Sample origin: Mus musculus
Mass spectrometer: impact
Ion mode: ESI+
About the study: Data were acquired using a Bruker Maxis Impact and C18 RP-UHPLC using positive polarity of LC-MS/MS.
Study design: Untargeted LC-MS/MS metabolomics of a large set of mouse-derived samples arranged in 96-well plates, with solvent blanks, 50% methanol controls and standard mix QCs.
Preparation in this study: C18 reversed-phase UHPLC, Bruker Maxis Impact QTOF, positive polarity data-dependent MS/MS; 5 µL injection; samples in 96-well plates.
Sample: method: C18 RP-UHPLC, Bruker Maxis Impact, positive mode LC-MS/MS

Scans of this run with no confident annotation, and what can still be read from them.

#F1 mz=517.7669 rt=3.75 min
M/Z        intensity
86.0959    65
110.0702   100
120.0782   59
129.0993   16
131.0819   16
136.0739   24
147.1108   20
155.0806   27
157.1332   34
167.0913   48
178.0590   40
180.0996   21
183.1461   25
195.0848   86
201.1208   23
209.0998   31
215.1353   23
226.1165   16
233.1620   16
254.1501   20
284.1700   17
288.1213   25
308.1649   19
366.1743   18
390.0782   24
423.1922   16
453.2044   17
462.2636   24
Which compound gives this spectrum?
By mass alone: 131.0819 C5H11N2O2+, 86.0959 C5H12N+. Commonly read as 86.0959 (leucine or isoleucine immonium), though other structures fit. No formula scored well. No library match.

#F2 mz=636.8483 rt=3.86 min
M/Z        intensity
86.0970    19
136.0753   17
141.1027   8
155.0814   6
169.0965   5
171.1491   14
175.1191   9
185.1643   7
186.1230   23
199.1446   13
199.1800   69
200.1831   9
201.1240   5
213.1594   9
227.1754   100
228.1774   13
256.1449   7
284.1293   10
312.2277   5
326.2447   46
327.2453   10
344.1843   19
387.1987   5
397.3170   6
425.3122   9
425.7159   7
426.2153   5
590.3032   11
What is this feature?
By mass alone: 171.1491 C9H19N2O+, 155.0814 C7H11N2O2+, 141.1027 C7H13N2O+, 86.0970 C5H12N+. Commonly read as 86.0970 (leucine or isoleucine immonium), though other structures fit. No formula scored well. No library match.

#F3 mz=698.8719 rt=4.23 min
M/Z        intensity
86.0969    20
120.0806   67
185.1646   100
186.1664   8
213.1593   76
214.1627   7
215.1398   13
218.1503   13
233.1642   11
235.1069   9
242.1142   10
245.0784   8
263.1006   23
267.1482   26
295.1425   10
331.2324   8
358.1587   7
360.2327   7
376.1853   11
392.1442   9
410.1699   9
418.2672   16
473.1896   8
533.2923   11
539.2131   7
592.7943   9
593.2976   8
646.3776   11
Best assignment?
By mass alone: 86.0969 C5H12N+. Commonly read as 86.0969 (leucine or isoleucine immonium), though other structures fit. No formula scored well. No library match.

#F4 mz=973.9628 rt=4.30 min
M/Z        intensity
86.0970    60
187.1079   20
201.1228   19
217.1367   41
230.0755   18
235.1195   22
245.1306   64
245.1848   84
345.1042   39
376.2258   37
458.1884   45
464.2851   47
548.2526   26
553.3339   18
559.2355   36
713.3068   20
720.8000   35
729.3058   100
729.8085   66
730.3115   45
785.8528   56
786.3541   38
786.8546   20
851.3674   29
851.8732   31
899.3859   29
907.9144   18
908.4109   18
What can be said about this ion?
By mass alone: 86.0970 C5H12N+. Commonly read as 86.0970 (leucine or isoleucine immonium), though other structures fit. No formula scored well. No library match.

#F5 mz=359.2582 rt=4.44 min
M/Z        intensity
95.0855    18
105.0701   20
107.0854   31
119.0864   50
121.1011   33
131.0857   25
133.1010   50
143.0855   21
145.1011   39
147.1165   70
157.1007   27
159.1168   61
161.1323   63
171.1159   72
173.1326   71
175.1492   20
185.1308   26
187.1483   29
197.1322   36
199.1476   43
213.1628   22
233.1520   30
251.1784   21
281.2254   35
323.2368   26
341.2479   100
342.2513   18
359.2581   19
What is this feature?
Precursor loses H2O to 341.2479, 2 H2O to 323.2368. Peaks explained: 341.2479 C23H33O2+, 173.1326 C13H17+, 171.1159 C13H15+, 147.1165 C11H15+. Likely Norcholic acid, CC(CC(=O)O)C1CCC2C3C(O)CC4CC(O)CCC4(C)C3CC(O)C12C (C23H38O5, [M+H-2H2O]+). Likely class: Steroids and steroid derivatives. Confidence 0.74.
Possible structures for C23H38O5 [M+H-2H2O]+ (probability): Norcholic acid, CC(CC(=O)O)C1CCC2C3C(O)CC4CC(O)CCC4(C)C3CC(O)C12C (0.74) | Noravicholic acid, CC(CC(=O)O)C1C(O)CC2C3C(O)CC4CC(O)CCC4(C)C3CCC21C (0.05) | none of these (0.21)

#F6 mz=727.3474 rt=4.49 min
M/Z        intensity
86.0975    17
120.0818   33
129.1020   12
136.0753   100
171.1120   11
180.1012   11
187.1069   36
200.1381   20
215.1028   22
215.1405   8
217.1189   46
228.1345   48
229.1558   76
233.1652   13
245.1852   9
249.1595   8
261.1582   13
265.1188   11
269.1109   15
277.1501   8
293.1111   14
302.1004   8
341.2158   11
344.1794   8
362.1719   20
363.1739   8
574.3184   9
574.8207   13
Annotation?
By mass alone: 136.0753 C8H10NO+. Commonly read as 136.0753 (tyrosine immonium), though other structures fit. No formula scored well. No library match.

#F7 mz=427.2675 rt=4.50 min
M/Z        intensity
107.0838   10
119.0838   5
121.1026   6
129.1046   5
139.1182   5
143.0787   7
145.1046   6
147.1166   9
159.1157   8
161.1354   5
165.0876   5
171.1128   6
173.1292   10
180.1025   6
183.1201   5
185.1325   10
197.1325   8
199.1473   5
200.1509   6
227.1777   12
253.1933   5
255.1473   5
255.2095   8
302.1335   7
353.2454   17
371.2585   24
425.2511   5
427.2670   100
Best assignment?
By mass alone: 171.1128 C8H15N2O2+, 147.1166 C11H15+. No formula scored well. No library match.

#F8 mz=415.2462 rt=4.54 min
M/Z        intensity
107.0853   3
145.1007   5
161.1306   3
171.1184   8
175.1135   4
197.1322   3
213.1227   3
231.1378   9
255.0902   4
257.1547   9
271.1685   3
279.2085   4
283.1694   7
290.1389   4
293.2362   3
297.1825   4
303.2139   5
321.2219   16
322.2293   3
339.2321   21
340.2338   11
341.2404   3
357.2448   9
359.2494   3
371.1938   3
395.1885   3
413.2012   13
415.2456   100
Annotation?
Assigned ions: 339.2321 C23H31O2+, 321.2219 C23H29O+, 231.1378 C15H19O2+. Likely formula C23H36O5 ([M+Na]+, ion C23H36NaO5+).

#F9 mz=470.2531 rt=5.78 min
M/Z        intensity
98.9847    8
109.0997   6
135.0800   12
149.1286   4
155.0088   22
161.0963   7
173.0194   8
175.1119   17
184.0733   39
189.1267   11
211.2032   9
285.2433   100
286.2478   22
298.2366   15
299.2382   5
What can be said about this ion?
Peaks explained: 285.2433 C17H33O3+, 184.0733 C5H15NO4P+, 175.1119 C12H15O+. Likely the lipid LPS 14:0 (C20H40NO9P, [M+H]+). Confidence 0.70.

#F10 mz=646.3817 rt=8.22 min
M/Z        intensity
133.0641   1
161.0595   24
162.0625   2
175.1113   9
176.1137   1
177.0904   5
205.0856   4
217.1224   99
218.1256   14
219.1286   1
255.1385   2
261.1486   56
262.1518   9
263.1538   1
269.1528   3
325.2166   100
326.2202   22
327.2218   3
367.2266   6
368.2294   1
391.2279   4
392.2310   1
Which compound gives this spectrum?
No formula scored well. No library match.

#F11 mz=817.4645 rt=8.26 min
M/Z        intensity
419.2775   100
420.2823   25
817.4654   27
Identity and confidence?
Likely formula C50H66O8 ([M+Na]+, ion C50H66NaO8+). A better scan would help confirm this. Confidence 0.73.
Possible structures for C50H66O8 [M+Na]+ (probability): CC(C)(C)c1cc(C(C)(CC(=O)OCCOC(=O)CC(C)(c2ccc(O)c(C(C)(C)C)c2)c2ccc(O)c(C(C)(C)C)c2)c2ccc(O)c(C(C)(C)C)c2)ccc1O (0.37) | CC(C)(C)c1cc(O)ccc1C(C)(CC(=O)OCCOC(=O)CC(C)(c1ccc(O)cc1C(C)(C)C)c1ccc(O)cc1C(C)(C)C)c1ccc(O)cc1C(C)(C)C (0.05) | none of these (0.58)
